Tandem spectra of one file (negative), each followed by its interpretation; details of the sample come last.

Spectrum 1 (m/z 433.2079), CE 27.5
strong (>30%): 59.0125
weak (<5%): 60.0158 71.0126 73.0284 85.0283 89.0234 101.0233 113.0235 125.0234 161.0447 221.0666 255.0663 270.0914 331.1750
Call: The ion is C20H33O10-.

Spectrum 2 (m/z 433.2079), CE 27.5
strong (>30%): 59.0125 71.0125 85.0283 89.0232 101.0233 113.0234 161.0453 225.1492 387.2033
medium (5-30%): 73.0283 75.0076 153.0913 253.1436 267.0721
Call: Ion formula probably C20H33O10-. This spectrum alone may not be enough to confirm it.

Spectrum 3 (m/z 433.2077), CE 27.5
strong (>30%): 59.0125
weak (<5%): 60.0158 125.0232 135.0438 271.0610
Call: The ion is C20H33O10-.

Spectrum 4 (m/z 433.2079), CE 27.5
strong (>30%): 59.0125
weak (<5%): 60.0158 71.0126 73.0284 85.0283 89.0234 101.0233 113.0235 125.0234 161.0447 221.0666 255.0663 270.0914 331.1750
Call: The ion is C20H33O10-.

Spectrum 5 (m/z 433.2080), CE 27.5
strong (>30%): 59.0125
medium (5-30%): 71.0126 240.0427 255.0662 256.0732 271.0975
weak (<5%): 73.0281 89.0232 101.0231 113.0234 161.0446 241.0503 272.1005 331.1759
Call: The ion is C20H33O10-.

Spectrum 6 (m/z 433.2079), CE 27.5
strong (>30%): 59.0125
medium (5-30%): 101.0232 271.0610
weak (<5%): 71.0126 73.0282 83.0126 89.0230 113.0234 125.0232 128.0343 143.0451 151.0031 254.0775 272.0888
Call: The ion is C20H33O10-.

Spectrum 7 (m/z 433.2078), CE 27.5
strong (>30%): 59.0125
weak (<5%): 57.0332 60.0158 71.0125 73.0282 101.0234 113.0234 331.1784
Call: The ion is C20H33O10-.

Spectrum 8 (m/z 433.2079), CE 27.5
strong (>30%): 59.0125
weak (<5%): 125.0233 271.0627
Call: Ion formula probably C20H33O10-.

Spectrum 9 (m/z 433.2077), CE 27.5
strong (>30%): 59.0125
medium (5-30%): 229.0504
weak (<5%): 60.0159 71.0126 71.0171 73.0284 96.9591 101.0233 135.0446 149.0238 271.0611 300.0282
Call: The ion is C20H33O10-.

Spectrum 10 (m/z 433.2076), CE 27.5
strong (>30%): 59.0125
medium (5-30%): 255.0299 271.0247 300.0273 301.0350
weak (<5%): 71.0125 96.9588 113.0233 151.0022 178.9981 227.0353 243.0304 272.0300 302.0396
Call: The ion is C20H33O10-.

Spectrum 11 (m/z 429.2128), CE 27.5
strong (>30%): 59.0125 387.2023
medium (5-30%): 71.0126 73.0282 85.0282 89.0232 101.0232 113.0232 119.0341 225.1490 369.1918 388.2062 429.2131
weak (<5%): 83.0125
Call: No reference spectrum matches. Formula: undetermined. Neutral losses: C2H2O to 387.2023, C2H4O2 to 369.1918.

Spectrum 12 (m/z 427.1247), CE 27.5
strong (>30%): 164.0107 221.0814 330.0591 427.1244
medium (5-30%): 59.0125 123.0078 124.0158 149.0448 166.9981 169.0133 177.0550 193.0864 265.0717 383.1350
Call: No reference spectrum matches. Formula: undetermined. Neutral losses: CO2 to 383.1350, C6H10O5 to 265.0717.

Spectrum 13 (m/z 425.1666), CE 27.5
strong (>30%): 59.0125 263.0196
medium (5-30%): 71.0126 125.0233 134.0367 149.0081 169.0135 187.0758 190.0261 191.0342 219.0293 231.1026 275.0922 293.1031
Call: The ion is C17H29O12-.

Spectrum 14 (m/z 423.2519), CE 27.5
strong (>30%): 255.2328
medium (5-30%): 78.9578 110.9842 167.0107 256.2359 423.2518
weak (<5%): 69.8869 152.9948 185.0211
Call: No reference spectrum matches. Candidate ion formulas, none certain: C20H40O7P- 0.31.

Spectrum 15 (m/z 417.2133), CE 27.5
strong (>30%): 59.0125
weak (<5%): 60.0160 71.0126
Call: Ion formula probably C20H33O9-.

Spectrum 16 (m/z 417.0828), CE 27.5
strong (>30%): 227.0345 [C13H7O4-] 255.0297 284.0326 [C15H8O6-•] 285.0401 [C15H9O6-] 417.0825 [C20H17O10- precursor]
medium (5-30%): 228.0382 256.0353 286.0444
weak (<5%): 59.0125 151.0029 183.0444 211.0394 229.0500 [C13H9O4-] 257.0449
Call: Likely Juglanin, O=c1c(OC2OC(CO)C(O)C2O)c(-c2ccc(O)cc2)oc2cc(O)cc(O)c12 or a close isomer (C20H18O10, [M-H]-). Class: Flavonoids. Confidence 0.85.
Ranked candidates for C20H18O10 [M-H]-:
- Juglanin, O=c1c(OC2OC(CO)C(O)C2O)c(-c2ccc(O)cc2)oc2cc(O)cc(O)c12 20%
- Kaempferol-3-O-arabinoside, O=c1c(OC2OCC(O)C(O)C2O)c(-c2ccc(O)cc2)oc2cc(O)cc(O)c12 14%
- none of these 66%

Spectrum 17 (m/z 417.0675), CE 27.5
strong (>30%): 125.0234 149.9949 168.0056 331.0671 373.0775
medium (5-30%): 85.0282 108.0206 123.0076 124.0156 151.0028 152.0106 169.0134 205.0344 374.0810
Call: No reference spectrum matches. Formula: undetermined. Neutral losses: CO2 to 373.0775, C3H2O3 to 331.0671. Small ions: 108.0206 C4H2N3O-.

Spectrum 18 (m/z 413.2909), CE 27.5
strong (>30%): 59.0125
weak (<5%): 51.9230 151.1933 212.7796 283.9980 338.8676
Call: C23H41O6-; most likely C23H42O6 as [M-H]-. No structure assigned.

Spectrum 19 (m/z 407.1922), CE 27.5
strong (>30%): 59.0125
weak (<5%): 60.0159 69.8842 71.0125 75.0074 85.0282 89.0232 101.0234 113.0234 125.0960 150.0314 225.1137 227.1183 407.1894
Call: Ion formula probably C18H31O10-. This spectrum alone may not be enough to confirm it.

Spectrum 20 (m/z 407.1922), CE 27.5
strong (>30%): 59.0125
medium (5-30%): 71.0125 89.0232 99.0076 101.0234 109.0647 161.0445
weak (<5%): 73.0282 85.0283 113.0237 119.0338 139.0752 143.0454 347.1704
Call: Ion formula probably C18H31O10-. This spectrum alone may not be enough to confirm it.

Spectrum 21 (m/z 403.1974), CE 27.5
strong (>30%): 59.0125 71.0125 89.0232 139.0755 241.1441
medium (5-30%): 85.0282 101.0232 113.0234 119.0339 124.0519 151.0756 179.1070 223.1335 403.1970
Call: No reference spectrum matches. Formula: undetermined. Neutral losses: C6H10O5 to 241.1441, C6H12O6 to 223.1335. Small ions: 124.0519 C5H6N3O-.

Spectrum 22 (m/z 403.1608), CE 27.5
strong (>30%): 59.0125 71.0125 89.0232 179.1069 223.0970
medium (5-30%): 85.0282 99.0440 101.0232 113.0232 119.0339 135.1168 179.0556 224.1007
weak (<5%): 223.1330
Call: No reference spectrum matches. Candidate ion formulas, none certain: C20H24FN4O2S- 0.88. If right, neutral C20H25FN4O2S, [M-H]-. Under C20H24FN4O2S-: fragments: 223.0970 C13H16FS-, 179.1069 C11H15O2-, 179.0556 C7H12FO2S-, 119.0339 C5H8FS-.

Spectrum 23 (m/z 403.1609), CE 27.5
strong (>30%): 59.0125 197.1176 [C11H17O3-] 241.1077 [C12H17O5-]
medium (5-30%): 71.0125 85.0282 89.0232 101.0233 113.0234 137.0962 179.1069 [C11H15O2-] 181.0862 [C10H13O3-] 223.0973 [C12H15O4-] 242.1104 403.1570 [C18H27O10- precursor]
Call: Ion formula probably C18H27O10-. This spectrum alone may not be enough to confirm it. Confidence 0.60.

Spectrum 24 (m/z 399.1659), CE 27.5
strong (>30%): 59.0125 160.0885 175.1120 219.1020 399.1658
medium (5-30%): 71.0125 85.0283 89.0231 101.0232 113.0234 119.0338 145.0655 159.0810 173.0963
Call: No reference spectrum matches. Formula: undetermined. Neutral losses: C6H12O6 to 219.1020. Small ions: 160.0885 C9H10N3-, 145.0655 C10H9O-.

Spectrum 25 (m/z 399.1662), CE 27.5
strong (>30%): 59.0125 71.0126 180.0785 [C10H12O3-•] 195.1021 [C11H15O3-] 339.1447 [C17H23O7- (C2H4O2 lost)] 357.1555 [C17H25O8- (C2H2O lost)]
medium (5-30%): 73.0282 83.0125 85.0283 101.0233 113.0233 135.0442 237.0761 [C12H13O5-] 340.1471
Call: Ion formula probably C19H27O9-. This spectrum alone may not be enough to confirm it. Confidence 0.55.

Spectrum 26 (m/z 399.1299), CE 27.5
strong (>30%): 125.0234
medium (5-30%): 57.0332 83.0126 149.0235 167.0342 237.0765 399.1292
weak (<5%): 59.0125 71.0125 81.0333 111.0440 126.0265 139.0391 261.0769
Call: C18H23O10-; most likely C18H24O10 as [M-H]-. No structure assigned.

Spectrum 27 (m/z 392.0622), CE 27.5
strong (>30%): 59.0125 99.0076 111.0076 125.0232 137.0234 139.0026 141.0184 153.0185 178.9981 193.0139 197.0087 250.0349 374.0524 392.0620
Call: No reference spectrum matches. Formula: undetermined. Neutral losses: H2O to 374.0524.

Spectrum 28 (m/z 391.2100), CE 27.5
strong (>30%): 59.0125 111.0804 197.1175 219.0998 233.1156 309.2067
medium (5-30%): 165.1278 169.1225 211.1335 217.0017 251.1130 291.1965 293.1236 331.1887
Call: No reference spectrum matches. Formula: undetermined. Neutral losses: C2H4O2 to 331.1887.

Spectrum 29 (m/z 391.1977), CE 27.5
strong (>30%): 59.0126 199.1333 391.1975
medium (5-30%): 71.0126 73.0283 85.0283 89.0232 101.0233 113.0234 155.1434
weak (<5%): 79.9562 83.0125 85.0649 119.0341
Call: C18H31O9-; most likely C18H32O9 as [M-H]-. No structure assigned.

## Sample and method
Study organism: Indigofera bungeana
Mass spectrometer: Q Exactive
Study: Reference metabolome of Indigofera bungeana, several tissues, redundant spectra removed
